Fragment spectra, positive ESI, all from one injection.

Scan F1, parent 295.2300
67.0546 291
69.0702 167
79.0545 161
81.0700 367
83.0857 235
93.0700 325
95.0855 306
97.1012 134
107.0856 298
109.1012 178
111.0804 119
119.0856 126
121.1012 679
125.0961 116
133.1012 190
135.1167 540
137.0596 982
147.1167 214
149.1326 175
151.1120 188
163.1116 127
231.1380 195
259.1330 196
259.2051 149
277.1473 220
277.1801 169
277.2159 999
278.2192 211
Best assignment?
Fragments with one fitting formula: 95.0855 C7H11+, 93.0700 C7H9+, 83.0857 C6H11+, 81.0700 C6H9+, 79.0545 C6H7+, 69.0702 C5H9+, 67.0546 C5H7+. RT 263 s.

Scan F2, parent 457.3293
69.0702 233 C5H9+
81.0700 425 C6H9+
93.0700 326 C7H9+
95.0856 660 C7H11+
105.0698 209 C8H9+
107.0856 483 C8H11+
109.1012 574 C8H13+
119.0855 345 C9H11+
121.1012 516
123.1168 210 C9H15+
125.0962 159 C8H13O+
133.1012 318
135.1169 268 C10H15+
145.1011 270 C11H13+
147.1169 320 C11H15+
149.0962 999 C10H13O+
149.1329 185 C11H17+
159.1168 296 C12H15+
161.1326 274 C12H17+
165.0907 163 C10H13O2+
167.1065 225 C10H15O2+
173.1322 214 C13H17+
185.1324 169 C14H17+
187.1478 175 C14H19+
189.1274 158 C13H17O+
253.1949 183 C19H25+
255.2107 253 C19H27+
439.3210 311 C29H43O3+
Annotation?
Tentative composition C29H45O4+. Another ion of the same compound would help confirm this. (p = 0.83). RT 264 s.

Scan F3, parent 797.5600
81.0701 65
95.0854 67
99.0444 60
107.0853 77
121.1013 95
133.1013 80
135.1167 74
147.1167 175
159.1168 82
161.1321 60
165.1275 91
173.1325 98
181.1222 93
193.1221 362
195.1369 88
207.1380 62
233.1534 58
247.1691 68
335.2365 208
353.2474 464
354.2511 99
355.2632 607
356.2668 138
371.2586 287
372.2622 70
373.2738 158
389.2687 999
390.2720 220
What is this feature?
Fragments with one fitting formula: 173.1325 C13H17+, 161.1321 C12H17+, 159.1168 C12H15+, 147.1167 C11H15+, 135.1167 C10H15+, 107.0853 C8H11+, 95.0854 C7H11+, 81.0701 C6H9+. RT 258 s.

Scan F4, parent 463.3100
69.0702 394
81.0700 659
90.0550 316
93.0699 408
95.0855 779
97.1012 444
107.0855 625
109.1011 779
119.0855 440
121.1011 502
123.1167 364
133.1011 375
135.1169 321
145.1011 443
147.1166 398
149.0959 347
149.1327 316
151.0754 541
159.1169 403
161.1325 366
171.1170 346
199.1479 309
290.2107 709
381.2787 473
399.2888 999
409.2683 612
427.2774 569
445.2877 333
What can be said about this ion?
Fragments with one fitting formula: 171.1170 C13H15+, 161.1325 C12H17+, 159.1169 C12H15+, 149.1327 C11H17+, 147.1166 C11H15+, 145.1011 C11H13+, 135.1169 C10H15+, 123.1167 C9H15+, 119.0855 C9H11+, 109.1011 C8H13+, 107.0855 C8H11+, 97.1012 C7H13+, 95.0855 C7H11+, 93.0699 C7H9+, 90.0550 C3H8NO2+, 81.0700 C6H9+, 69.0702 C5H9+. RT 259 s.

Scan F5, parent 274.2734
57.0703 18 C4H9+
70.0654 24
71.0858 12 C5H11+
81.0701 6 C6H9+
85.1012 5
88.0757 61
95.0855 9 C7H11+
102.0913 23
106.0862 53
113.0960 6 C7H13O+
121.1012 10
139.1118 8 C9H15O+
149.0961 136
256.2631 49 C16H34NO+
257.2668 10
274.2736 999 C16H36NO2+ (precursor)
Identity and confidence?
The ion is C16H36NO2+. (p = 1.00). RT 262 s.

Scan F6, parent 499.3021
67.0546 9 C5H7+
69.0702 13 C5H9+
81.0701 26 C6H9+
93.0698 16 C7H9+
95.0855 27 C7H11+
99.0803 9 C6H11O+
105.0701 12 C8H9+
107.0857 16 C8H11+
109.1013 21 C8H13+
119.0854 10 C9H11+
121.1012 15
123.1168 11 C9H15+
125.0960 11 C8H13O+
133.1015 13
135.0804 11 C9H11O+
135.1168 12 C10H15+
139.1115 10 C9H15O+
147.1167 10 C11H15+
149.0961 37 C10H13O+
150.0995 18
159.1169 13 C12H15+
189.1272 14 C13H17O+
409.3105 13
427.3210 14
447.3467 9
481.2924 178 C28H42NaO5+
482.2958 53
499.3024 999 C28H44NaO6+ (precursor)
Annotation?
Likely formula C28H44O6 ([M+Na]+, ion C28H44NaO6+). (p = 0.88). RT 261 s.

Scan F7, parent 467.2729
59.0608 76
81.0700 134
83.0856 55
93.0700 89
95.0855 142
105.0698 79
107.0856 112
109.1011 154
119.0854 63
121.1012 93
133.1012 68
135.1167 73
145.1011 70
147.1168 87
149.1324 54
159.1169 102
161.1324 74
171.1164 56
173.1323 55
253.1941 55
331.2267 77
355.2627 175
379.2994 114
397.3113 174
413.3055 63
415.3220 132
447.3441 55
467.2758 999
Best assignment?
Fragments with one fitting formula: 173.1323 C13H17+, 161.1324 C12H17+, 159.1169 C12H15+, 149.1324 C11H17+, 147.1168 C11H15+, 145.1011 C11H13+, 135.1167 C10H15+, 119.0854 C9H11+, 109.1011 C8H13+, 107.0856 C8H11+, 105.0698 C8H9+, 95.0855 C7H11+, 93.0700 C7H9+, 83.0856 C6H11+, 81.0700 C6H9+, 59.0608 C2H7N2+. RT 256 s.

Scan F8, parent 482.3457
75.0265 999
81.0700 133 C6H9+
92.0528 255
93.0700 101 C7H9+
95.0855 148 C7H11+
105.0697 63 C8H9+
107.0854 134 C8H11+
109.1012 148 C8H13+
119.0854 81 C9H11+
121.1011 129
133.1011 100
135.1168 80 C10H15+
145.1012 89 C11H13+
147.1167 99 C11H15+
149.0962 74 C10H13O+
159.1167 120 C12H15+
161.1324 82 C12H17+
187.1484 127 C14H19+
213.1638 83 C16H21+
337.2523 107 C24H33O+
393.2782 128 C27H37O2+
411.2887 314 C27H39O3+
412.2914 99
428.2967 150
429.2998 481 C27H41O4+
430.3033 152
446.3085 349
447.3076 247 C27H43O5+
Annotation?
Likely formula C27H44O6 ([M+NH4]+, ion C27H48NO6+). A better scan would help confirm this. (p = 0.76). RT 262 s.
Candidates for C27H44O6 [M+NH4]+, with the chance of each: CC(CC=CC(CO)C(=O)O)C1CCC2C3C(O)CC4CC(O)CCC4(C)C3CC(O)C12C 17%; CC(=CCCC(C)C1CCC2C3C(O)CC4CC(O)CC(O)C4(C)C3CC(O)C12C)C(=O)O 3%; not listed 80%

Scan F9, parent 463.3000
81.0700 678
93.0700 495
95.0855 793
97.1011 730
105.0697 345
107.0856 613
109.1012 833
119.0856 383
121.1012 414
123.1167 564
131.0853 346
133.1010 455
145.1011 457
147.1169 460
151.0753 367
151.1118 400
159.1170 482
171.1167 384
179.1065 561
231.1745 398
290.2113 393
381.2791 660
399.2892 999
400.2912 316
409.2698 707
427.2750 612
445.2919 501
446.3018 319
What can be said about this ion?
Precursor loses H2O to 445.2919, 3 H2O to 409.2698. Fragments with one fitting formula: 171.1167 C13H15+, 159.1170 C12H15+, 147.1169 C11H15+, 145.1011 C11H13+, 131.0853 C10H11+, 123.1167 C9H15+, 119.0856 C9H11+, 109.1012 C8H13+, 107.0856 C8H11+, 105.0697 C8H9+, 97.1011 C7H13+, 95.0855 C7H11+, 93.0700 C7H9+, 81.0700 C6H9+. Tentative formulas, best first: C26H43N2O3S+ (95% of fragment height). RT 257 s.

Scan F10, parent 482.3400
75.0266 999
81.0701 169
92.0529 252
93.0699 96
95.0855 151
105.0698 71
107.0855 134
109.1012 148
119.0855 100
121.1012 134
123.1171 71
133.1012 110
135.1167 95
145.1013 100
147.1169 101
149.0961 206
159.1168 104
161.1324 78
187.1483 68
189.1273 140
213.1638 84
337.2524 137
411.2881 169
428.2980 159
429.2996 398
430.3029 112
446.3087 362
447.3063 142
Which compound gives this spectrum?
Fragments with one fitting formula: 161.1324 C12H17+, 159.1168 C12H15+, 147.1169 C11H15+, 145.1013 C11H13+, 135.1167 C10H15+, 123.1171 C9H15+, 119.0855 C9H11+, 109.1012 C8H13+, 107.0855 C8H11+, 105.0698 C8H9+, 95.0855 C7H11+, 93.0699 C7H9+, 81.0701 C6H9+. RT 263 s.

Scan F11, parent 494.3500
69.0702 237 C5H9+
81.0700 440 C6H9+
93.0698 199 C7H9+
95.0855 437 C7H11+
107.0855 389 C8H11+
109.1012 527 C8H13+
119.0854 217 C9H11+
121.1011 328
123.1169 261 C9H15+
131.0853 328 C10H11+
133.1010 400
135.1170 261 C10H15+
136.0756 386
145.1012 313 C11H13+
147.1169 210 C11H15+
149.0961 999 C10H13O+
149.1328 183 C11H17+
159.1168 289 C12H15+
165.0545 218 C9H9O3+
165.0908 230 C10H13O2+
182.0812 490 C9H12NO3+
189.1273 195 C13H17O+
285.1845 876
405.2797 226 C28H37O2+
423.2855 266
447.2415 230
448.2458 224
465.2532 339
Best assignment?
Tentative composition C28H48NO6+. Another ion of the same compound would help confirm this. (p = 0.66). RT 257 s.

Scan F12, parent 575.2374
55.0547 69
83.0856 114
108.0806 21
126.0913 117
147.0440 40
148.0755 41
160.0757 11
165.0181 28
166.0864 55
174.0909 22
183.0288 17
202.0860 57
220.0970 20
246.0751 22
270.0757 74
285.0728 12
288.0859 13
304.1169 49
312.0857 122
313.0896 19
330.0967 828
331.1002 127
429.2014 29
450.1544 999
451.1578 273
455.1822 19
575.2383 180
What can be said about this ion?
Fragments with one fitting formula: 83.0856 C6H11+, 55.0547 C4H7+. RT 256 s.

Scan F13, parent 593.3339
81.0700 12
95.0855 13
108.0444 12
122.0599 12
124.0754 36
134.0961 15
136.1120 200 C9H14N+
137.1154 16
140.0682 44
156.0766 14
159.0917 16
168.0653 44 C8H10NO3+
180.1019 999 C10H14NO2+
181.1055 88
259.1803 152 C16H23N2O+
260.1829 27
299.1747 141 C18H23N2O2+
300.1803 52
301.1540 105 C17H21N2O3+
302.1573 21
303.1694 87 C17H23N2O3+
304.1734 18
344.1727 12
347.1604 229 C18H23N2O5+
348.1627 36
424.2592 19
468.2485 34
470.2660 11
Which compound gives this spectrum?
[M+H]+ of C33H44N4O6; best candidate, uncertain: Urobilinogen, CCC1=C(C)C(Cc2[nH]c(Cc3[nH]c(CC4NC(=O)C(C)=C4CC)c(C)c3CCC(=O)O)c(CCC(=O)O)c2C)NC1=O. (p = 0.57). RT 262 s.
Candidates for C33H44N4O6 [M+H]+, with the chance of each: Urobilinogen, CCC1=C(C)C(Cc2[nH]c(Cc3[nH]c(CC4NC(=O)C(C)=C4CC)c(C)c3CCC(=O)O)c(CCC(=O)O)c2C)NC1=O 57%; CCC1=C(C)C(Cc2[nH]c(Cc3[nH]c(CC4NC(=O)C(CC)=C4C)c(C)c3CCC(=O)O)c(CCC(=O)O)c2C)NC1=O 5%; not listed 38%

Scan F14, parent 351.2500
69.0702 181 C5H9+
81.0700 195 C6H9+
95.0855 271 C7H11+
107.0855 172 C8H11+
109.1012 230 C8H13+
121.1010 145
145.1012 146 C11H13+
151.0753 791 C9H11O2+
161.0962 134 C11H13O+
163.0753 264 C10H11O2+
167.1065 152 C10H15O2+
173.1323 164 C13H17+
177.0910 255 C11H13O2+
191.1065 590 C12H15O2+
203.1065 429
205.1222 444 C13H17O2+
259.1687 126
269.1897 132 C19H25O+
271.2047 135 C19H27O+
275.1996 204 C18H27O2+
287.1998 317 C19H27O2+
289.1790 239 C18H25O3+
289.2149 152 C19H29O2+
305.2106 199 C19H29O3+
315.2311 999 C21H31O2+
316.2347 280
333.2048 244
333.2423 334 C21H33O3+
Identity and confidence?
Likely formula C21H34O4 ([M+H]+, ion C21H35O4+). (p = 0.78). RT 258 s.

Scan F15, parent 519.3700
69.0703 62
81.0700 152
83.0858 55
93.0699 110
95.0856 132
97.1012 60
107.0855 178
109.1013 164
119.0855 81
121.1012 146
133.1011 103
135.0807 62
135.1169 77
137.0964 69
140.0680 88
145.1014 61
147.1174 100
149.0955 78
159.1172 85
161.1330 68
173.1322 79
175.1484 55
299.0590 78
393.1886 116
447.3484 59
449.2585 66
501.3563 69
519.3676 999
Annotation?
Tentative formulas, best first: C31H51O6+ (81% of fragment height). Top candidate: [M+H]+ of C31H50O6. Under C31H51O6+: assigned ions: 501.3563 C31H49O5+, 447.3484 C28H47O4+, 175.1484 C13H19+, 173.1322 C13H17+, 161.1330 C12H17+, 159.1172 C12H15+, 149.0955 C10H13O+, 147.1174 C11H15+, 145.1014 C11H13+, 137.0964 C9H13O+, 135.1169 C10H15+, 135.0807 C9H11O+, 119.0855 C9H11+, 109.1013 C8H13+, 107.0855 C8H11+, 97.1012 C7H13+, 95.0856 C7H11+, 93.0699 C7H9+, 83.0858 C6H11+, 81.0700 C6H9+, 69.0703 C5H9+. RT 263 s.

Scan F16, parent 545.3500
67.0547 34 C5H7+
69.0702 58 C5H9+
81.0700 155 C6H9+
83.0856 67 C6H11+
93.0700 79 C7H9+
95.0855 135 C7H11+
99.0805 61 C6H11O+
107.0856 69 C8H11+
109.1011 99 C8H13+
119.0856 33 C9H11+
121.1013 60
123.1167 54 C9H15+
133.1013 65
135.0798 32 C9H11O+
135.1169 30 C10H15+
140.0681 130
147.1170 79 C11H15+
159.1165 63 C12H15+
173.1322 32 C13H17+
207.1002 35 C12H15O3+
211.0935 30
236.1642 77
343.2250 33 C22H31O3+
447.3469 35 C28H47O4+
509.3221 62
527.3388 214 C32H47O6+
528.3369 77
545.3497 999 C32H49O7+ (precursor)
What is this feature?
Tentative composition C32H49O7+. A better scan would help confirm this. (p = 0.65). RT 263 s.

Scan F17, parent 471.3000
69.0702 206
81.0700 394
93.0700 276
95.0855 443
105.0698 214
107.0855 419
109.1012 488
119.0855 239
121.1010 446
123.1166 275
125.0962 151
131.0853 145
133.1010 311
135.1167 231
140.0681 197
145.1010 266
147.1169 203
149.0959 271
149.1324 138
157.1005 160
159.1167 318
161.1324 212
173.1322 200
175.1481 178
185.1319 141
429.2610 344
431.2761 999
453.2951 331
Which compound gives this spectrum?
Fragments with one fitting formula: 173.1322 C13H17+, 161.1324 C12H17+, 159.1167 C12H15+, 149.1324 C11H17+, 147.1169 C11H15+, 145.1010 C11H13+, 135.1167 C10H15+, 131.0853 C10H11+, 123.1166 C9H15+, 119.0855 C9H11+, 109.1012 C8H13+, 107.0855 C8H11+, 105.0698 C8H9+, 95.0855 C7H11+, 93.0700 C7H9+, 81.0700 C6H9+, 69.0702 C5H9+. RT 256 s.

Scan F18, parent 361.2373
67.0545 187 C5H7+
81.0701 342 C6H9+
93.0699 225 C7H9+
95.0854 430 C7H11+
105.0698 183 C8H9+
107.0855 323 C8H11+
109.1012 477 C8H13+
119.0854 227 C9H11+
121.1011 362
123.1168 187 C9H15+
133.1009 235
135.1167 210 C10H15+
145.1011 195 C11H13+
147.1168 276 C11H15+
149.0962 216 C10H13O+
159.1171 207 C12H15+
165.0911 999 C10H13O2+
175.1120 214 C12H15O+
267.1738 224 C19H23O+
269.1898 418 C19H25O+
279.2327 321 C18H31O2+
297.1661 183
297.2192 349 C21H29O+
315.1563 639
325.2147 215 C22H29O2+
342.2506 204
343.2254 205 C22H31O3+
361.2365 875 C22H33O4+ (precursor)
Which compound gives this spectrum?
Likely formula C22H32O4 ([M+H]+, ion C22H33O4+). (p = 0.82). RT 256 s.
Candidates for C22H32O4 [M+H]+, with the chance of each: CCOC(=O)C1(C)CCCC2(C)C1CCC13CC(C)(CCC12)C(=O)C3=O 5%; 9alpha-hydroxy-3-oxo-23,24-bisnorchol-4-en-22-oate, CC(C(=O)O)C1CCC2C3CCC4=CC(=O)CCC4(C)C3(O)CCC12C 5%; CC(C(=O)O)C1CCC2C3CCC4CC5CCC4(C)C3(O5)C(=O)CC12C 4%; CC(C(=O)O)C1CCC2C3C(=O)C=C4CC(O)CCC4(C)C3CCC12C (in silico) 3%; not listed 83%

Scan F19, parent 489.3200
69.0702 411 C5H9+
81.0700 720 C6H9+
85.0650 304 C5H9O+
93.0698 597 C7H9+
95.0855 897 C7H11+
105.0697 278 C8H9+
107.0855 810 C8H11+
109.1011 999 C8H13+
119.0855 587 C9H11+
121.1011 879
123.1168 487 C9H15+
133.1010 599
135.0803 253 C9H11O+
135.1167 444 C10H15+
137.0963 290 C9H13O+
139.1119 271 C9H15O+
145.1011 477 C11H13+
147.1168 417 C11H15+
149.0962 590 C10H13O+
149.1323 300 C11H17+
151.1118 325 C10H15O+
157.1010 254 C12H13+
159.1165 607 C12H15+
161.1323 358 C12H17+
165.0905 257 C10H13O2+
173.1321 361 C13H17+
471.3025 280
489.3179 690 C27H46NaO6+ (precursor)
Which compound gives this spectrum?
Likely formula C27H46O6 ([M+Na]+, ion C27H46NaO6+). (p = 0.77). RT 260 s.

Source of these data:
Species: Rattus norvegicus
MS platform: Q Exactive
Material: feces
Data set: ONR RatStudy
Keywords: Sleep Deprivation
